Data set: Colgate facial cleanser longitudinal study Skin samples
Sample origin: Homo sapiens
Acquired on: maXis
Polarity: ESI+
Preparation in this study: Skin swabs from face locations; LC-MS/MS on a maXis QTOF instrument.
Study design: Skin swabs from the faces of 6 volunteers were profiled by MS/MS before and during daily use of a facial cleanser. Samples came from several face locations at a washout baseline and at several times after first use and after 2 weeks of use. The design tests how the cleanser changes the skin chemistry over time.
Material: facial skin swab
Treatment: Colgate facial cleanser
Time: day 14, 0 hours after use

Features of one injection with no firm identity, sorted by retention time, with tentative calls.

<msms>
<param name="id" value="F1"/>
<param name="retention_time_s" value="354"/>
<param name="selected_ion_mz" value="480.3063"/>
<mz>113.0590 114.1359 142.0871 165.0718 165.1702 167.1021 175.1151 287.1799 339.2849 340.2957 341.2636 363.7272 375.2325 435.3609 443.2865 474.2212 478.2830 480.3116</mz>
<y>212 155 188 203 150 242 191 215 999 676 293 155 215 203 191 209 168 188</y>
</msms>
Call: Tentative composition C23H47NO7P+. This scan alone may not settle the call.

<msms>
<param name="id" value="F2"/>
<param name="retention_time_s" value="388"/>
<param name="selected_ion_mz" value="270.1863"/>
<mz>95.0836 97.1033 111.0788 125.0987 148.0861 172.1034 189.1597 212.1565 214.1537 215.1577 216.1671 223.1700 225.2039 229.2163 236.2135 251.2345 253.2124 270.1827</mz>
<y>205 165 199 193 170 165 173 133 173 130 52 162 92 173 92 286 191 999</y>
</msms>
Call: Tentative composition C18H24NO+. This scan alone may not settle the call. Much of the strong signal is not assigned to this ion.

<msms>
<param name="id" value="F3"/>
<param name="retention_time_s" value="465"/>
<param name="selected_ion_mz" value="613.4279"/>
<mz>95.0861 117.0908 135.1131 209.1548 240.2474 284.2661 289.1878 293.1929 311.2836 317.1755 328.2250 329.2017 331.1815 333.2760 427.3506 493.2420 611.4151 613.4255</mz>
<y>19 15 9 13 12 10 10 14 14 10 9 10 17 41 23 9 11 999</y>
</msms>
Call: Fragments with one fitting formula: 95.0861 C7H11+.

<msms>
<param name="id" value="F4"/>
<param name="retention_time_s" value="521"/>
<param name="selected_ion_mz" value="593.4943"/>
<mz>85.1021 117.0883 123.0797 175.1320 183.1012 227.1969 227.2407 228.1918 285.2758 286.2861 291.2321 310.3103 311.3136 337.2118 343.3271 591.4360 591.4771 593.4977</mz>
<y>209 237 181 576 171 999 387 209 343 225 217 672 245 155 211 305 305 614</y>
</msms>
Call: Fragments with one fitting formula: 85.1021 C6H13+.
